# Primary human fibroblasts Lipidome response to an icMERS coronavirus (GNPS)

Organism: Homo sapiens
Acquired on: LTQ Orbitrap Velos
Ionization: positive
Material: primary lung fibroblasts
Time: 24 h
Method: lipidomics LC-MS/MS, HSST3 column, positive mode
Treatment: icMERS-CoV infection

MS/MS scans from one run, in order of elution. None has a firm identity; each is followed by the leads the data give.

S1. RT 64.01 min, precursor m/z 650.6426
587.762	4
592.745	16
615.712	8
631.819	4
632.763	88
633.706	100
Tentative composition C42H84NO3+. Much of the strong signal is not assigned to this ion.

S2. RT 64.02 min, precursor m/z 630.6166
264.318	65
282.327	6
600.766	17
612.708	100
Composition C42H80NO2+; not identified further. This scan alone may not settle the call. Much of the strong signal is not assigned to this ion.

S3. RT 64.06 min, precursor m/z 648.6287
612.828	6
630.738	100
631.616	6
Tentative composition C42H82NO3+. This ion alone may not settle the call. Much of the strong signal is not assigned to this ion.

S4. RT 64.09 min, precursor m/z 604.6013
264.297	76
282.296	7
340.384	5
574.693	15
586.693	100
Composition C40H78NO2+; not identified further. This scan alone may not settle the call. Much of the strong signal is not assigned to this ion.

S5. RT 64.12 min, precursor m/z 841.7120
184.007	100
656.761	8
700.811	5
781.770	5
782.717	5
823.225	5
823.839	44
Ion C49H98N2O6P+, likely [M+H]+ of C49H97N2O6P; structure open. Likely class: Sphingolipids. This scan alone may not settle the call. Confidence 0.86.

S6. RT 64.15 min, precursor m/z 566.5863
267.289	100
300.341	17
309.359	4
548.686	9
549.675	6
Ion C37H76NO2+, likely [M+H]+ of C37H75NO2; structure open. This scan alone may not settle the call. Confidence 0.81.

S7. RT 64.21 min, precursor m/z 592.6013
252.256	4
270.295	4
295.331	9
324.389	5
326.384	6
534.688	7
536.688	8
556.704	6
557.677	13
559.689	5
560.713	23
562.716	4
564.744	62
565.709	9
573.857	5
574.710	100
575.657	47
Composition C39H78NO2+; not identified further. This scan alone may not settle the call.

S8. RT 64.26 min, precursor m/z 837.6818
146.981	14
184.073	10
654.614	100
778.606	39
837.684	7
Likely the lipid SM 42:1;O2 (C47H95N2O6P, [M+Na]+). Confidence 0.83.
Fragment ions: 837.684 C47H95N2NaO6P+ precursor | 778.606 C44H86NNaO6P+ | 146.981 C2H5NaO4P+

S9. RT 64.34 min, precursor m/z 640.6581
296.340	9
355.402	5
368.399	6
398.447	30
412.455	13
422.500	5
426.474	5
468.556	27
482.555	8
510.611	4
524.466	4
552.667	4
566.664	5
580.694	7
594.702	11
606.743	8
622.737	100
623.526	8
Tentative composition C41H86NO3+. This scan alone may not settle the call. Much of the strong signal is not assigned to this ion.

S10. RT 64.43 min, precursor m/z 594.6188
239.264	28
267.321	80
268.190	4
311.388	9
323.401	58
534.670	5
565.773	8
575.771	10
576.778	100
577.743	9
Composition C39H80NO2+; not identified further. This scan alone may not settle the call.

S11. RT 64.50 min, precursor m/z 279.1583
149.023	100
Ion C16H23O4+, likely [M+H]+ of C16H22O4; structure open. Likely class: Benzene and substituted derivatives. This scan alone may not settle the call. Confidence 0.74.
Ranked candidates for C16H22O4 [M+H]+: Diisobutyl phthalate, CC(C)COC(=O)c1ccccc1C(=O)OCC(C)C (22%) | Dibutyl phthalate, CCCCOC(=O)c1ccccc1C(=O)OCCCC (4%) | Octyl hydrogen phthalate, CCCCCCCCOC(=O)c1ccccc1C(=O)O (3%) | other (71%)
Fragment ions: 149.023 C8H5O3+

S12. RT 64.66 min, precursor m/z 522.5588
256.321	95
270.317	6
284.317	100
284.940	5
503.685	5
Tentative composition C35H72NO+. This scan alone may not settle the call.

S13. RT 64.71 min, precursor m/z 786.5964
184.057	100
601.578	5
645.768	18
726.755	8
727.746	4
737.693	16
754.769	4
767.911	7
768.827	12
Tentative composition C44H85NO8P+. This scan alone may not settle the call.

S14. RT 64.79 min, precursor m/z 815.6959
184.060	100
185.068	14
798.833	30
Tentative composition C47H96N2O6P+.

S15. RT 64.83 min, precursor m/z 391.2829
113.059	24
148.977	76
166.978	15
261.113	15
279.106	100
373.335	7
Tentative composition C24H39O4+. This scan alone may not settle the call. Much of the strong signal is not assigned to this ion.

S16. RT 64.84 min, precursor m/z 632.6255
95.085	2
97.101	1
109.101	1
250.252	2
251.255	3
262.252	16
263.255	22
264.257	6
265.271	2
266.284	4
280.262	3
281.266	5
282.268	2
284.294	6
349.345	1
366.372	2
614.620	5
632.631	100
Likely inorganic or metal-containing ion. This scan alone may not settle the call. Confidence 0.71.

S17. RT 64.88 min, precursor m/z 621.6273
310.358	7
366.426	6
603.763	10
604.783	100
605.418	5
Likely inorganic or metal-containing ion. Confidence 0.80.

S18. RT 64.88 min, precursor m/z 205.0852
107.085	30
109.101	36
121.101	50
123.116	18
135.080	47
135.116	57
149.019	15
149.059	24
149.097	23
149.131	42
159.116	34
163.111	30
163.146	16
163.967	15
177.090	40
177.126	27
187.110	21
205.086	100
Composition C12H13O3+; not identified further.

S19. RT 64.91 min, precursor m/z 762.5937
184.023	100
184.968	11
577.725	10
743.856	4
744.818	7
Tentatively the lipid PC 34:0 (C42H84NO8P, [M+H]+). This scan alone may not settle the call. Confidence 0.67.
Fragment ions: 184.023 C7H6NO5+

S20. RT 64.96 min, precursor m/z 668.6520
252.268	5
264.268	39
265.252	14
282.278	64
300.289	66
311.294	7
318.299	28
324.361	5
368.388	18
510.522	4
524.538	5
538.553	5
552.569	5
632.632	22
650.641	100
Likely the lipid Cer 42:0;O3 (C42H85NO4, [M+H]+). Confidence 0.71.
Fragment ions: 650.641 C42H84NO3+ | 632.632 C42H82NO2+ | 552.569 C36H74NO2+ | 538.553 C35H72NO2+ | 524.538 C34H70NO2+ | 510.522 C33H68NO2+ | 368.388 C24H50NO+ | 324.361 C22H46N+ | 318.299 C18H40NO3+ | 311.294 C20H39O2+ | 300.289 C18H38NO2+ | 282.278 C18H36NO+ | 265.252 C18H33O+ | 264.268 C18H34N+ | 252.268 C17H34N+

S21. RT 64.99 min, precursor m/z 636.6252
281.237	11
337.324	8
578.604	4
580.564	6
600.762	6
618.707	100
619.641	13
Composition C41H82NO3+; not identified further. This scan alone may not settle the call.

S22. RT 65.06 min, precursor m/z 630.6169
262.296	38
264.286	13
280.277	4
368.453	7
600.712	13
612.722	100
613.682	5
Composition C42H80NO2+; not identified further. This scan alone may not settle the call. Much of the strong signal is not assigned to this ion.

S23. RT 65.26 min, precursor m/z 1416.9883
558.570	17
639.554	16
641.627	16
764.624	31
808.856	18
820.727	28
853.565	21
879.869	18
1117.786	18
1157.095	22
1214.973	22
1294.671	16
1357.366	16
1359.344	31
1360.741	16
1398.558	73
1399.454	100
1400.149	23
Tentative composition C77H144NO17P2+. This scan alone may not settle the call. Much of the strong signal is not assigned to this ion.

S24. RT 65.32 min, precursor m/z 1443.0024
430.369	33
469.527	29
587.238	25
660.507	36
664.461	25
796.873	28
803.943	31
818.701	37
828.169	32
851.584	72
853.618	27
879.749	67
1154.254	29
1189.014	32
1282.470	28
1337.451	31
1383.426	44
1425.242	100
Tentative composition C79H146NO17P2+. This scan alone may not settle the call. Much of the strong signal is not assigned to this ion.

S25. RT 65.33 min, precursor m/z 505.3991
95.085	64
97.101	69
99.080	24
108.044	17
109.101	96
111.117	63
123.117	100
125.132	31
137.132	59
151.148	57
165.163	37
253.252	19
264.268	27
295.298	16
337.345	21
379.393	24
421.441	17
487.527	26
By mass alone: 165.163 C12H21+, 151.148 C11H19+, 137.132 C10H17+, 125.132 C9H17+, 123.117 C9H15+, 111.117 C8H15+, 109.101 C8H13+, 97.101 C7H13+, 95.085 C7H11+. Candidate ion formulas, none certain: C30H53N2O4+ (92% of fragment height). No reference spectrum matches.
